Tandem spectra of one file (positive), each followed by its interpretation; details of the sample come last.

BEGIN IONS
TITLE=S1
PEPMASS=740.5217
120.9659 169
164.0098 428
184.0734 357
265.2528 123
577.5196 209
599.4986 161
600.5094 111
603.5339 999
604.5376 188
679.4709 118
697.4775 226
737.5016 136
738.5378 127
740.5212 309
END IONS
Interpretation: Composition C41H75NO8P+; not identified further. A better scan would help confirm this. It comes off at 9.9 min.
Annotated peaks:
  m/z 740.5212 precursor
  m/z 679.4709 C39H68O7P+ loss of C2H7NO
  m/z 603.5339 C39H71O4+
  m/z 577.5196 C37H69O4+
  m/z 265.2528 C18H33O+
  m/z 184.0734 C5H15NO4P+

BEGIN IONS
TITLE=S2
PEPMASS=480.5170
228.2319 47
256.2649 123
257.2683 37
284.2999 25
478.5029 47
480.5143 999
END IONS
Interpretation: Best ion formula, uncertain: C32H66NO+. A better scan would help confirm this. It comes off at 10.5 min.
Annotated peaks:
  m/z 480.5143 precursor
  m/z 256.2649 C16H34NO+
  m/z 228.2319 C14H30NO+
Structure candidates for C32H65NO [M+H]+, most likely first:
  N-octadecyltetradecanamide, CCCCCCCCCCCCCCCCCCNC(=O)CCCCCCCCCCCCC (0.13)
  N-hexadecylhexadecanamide, CCCCCCCCCCCCCCCCNC(=O)CCCCCCCCCCCCCCC (0.06)
  something else (0.81)

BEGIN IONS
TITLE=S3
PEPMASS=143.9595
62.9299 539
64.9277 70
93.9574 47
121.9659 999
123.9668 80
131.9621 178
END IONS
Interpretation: Likely inorganic or metal-containing ion. It comes off at 10.6 min.

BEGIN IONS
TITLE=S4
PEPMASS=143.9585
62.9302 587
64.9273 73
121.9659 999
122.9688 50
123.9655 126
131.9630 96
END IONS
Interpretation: Likely inorganic or metal-containing ion. It comes off at 11.2 min.

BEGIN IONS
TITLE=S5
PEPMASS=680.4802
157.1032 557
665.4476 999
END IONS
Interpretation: Best ion formula, uncertain: C42H67NO4P+. A better scan would help confirm this. Some main peaks are unassigned, so the spectrum may be mixed. It comes off at 11.3 min.

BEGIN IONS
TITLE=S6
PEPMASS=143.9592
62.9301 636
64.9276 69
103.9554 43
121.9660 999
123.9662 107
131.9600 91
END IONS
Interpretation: Likely inorganic or metal-containing ion. It comes off at 12.1 min.

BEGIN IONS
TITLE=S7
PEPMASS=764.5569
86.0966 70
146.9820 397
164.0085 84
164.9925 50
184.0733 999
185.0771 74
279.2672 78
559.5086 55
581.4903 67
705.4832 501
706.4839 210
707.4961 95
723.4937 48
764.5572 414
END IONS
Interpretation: Best ion formula, uncertain: C42H80NNaO7P+. It comes off at 12.1 min.
Annotated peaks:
  m/z 764.5572 precursor
  m/z 705.4832 C39H71NaO7P+ loss of C3H9N
  m/z 279.2672 C17H36NaO+
  m/z 164.9925 C2H7NaO5P+
  m/z 164.0085 C2H8NNaO4P+
  m/z 146.9820 C2H5NaO4P+
  m/z 86.0966 C5H12N+

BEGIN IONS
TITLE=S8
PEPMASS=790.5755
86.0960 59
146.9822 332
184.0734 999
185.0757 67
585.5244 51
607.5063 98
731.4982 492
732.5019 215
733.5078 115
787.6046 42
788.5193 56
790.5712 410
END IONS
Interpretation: Best ion formula, uncertain: C44H82NNaO7P+. It comes off at 12.1 min.
Annotated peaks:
  m/z 790.5712 precursor
  m/z 731.4982 C41H73NaO7P+ loss of C3H9N
  m/z 146.9822 C2H5NaO4P+
  m/z 86.0960 C5H12N+

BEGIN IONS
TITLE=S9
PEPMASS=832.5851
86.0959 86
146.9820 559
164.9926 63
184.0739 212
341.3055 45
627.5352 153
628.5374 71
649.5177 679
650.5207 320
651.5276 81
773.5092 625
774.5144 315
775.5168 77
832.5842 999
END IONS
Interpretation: Best ion formula, uncertain: C46H84NNaO8P+. It comes off at 12.1 min.
Annotated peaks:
  m/z 773.5092 C43H75NaO8P+ loss of C3H9N
  m/z 341.3055 C21H41O3+
  m/z 164.9926 C2H7NaO5P+
  m/z 146.9820 C2H5NaO4P+
  m/z 86.0959 C5H12N+

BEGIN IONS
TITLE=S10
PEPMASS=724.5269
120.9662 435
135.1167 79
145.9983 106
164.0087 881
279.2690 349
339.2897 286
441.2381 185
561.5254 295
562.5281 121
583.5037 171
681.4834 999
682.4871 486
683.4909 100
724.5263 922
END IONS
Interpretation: Best ion formula, uncertain: C39H76NNaO7P+. Class: Glycerophospholipids. It comes off at 12.2 min.
Annotated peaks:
  m/z 724.5263 precursor
  m/z 681.4834 C37H71NaO7P+ loss of C2H5N
  m/z 561.5254 C37H69O3+
  m/z 441.2381 C21H39NaO6P+
  m/z 339.2897 C21H39O3+
  m/z 279.2690 C19H35O+
  m/z 164.0087 C2H8NNaO4P+
  m/z 145.9983 C2H6NNaO3P+
  m/z 135.1167 C10H15+

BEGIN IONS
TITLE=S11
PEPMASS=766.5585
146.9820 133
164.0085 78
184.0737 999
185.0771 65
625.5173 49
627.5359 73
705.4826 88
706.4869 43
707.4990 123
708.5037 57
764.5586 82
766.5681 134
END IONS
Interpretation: Likely formula C40H80NO10P ([M+H]+, ion C40H81NO10P+). Class: Glycerophospholipids. It comes off at 12.2 min.
Annotated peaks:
  m/z 766.5681 precursor
  m/z 625.5173 C34H74O7P+
  m/z 184.0737 C5H15NO4P+

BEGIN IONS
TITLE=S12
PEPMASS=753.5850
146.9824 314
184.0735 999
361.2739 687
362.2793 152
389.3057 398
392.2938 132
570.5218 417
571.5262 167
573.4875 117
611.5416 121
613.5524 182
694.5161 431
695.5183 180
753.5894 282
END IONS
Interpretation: No confident match or formula. It comes off at 12.2 min.

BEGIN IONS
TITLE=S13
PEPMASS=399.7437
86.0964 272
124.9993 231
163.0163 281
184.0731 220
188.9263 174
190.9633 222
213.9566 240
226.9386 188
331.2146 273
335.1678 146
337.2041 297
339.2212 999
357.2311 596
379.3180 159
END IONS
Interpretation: Small ions: 86.0964 C5H12N+. It comes off at 12.3 min.

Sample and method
Source given for the study: food metagenome
Instrument: maXis
Preparation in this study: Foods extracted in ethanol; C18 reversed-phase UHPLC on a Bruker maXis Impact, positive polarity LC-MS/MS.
Study design: Untargeted LC-MS/MS metabolomics of simple and complex foods extracted in ethanol, part of a global food survey (plate 1). Samples were run at different dilutions alongside solvent blanks and standard mixes.
Sample metadata: dose: 10x dilution; extract: ethanol; material: food; method: C18 RP-UHPLC, positive mode, maXis Impact
Dataset: FOOD Project - Plate 1
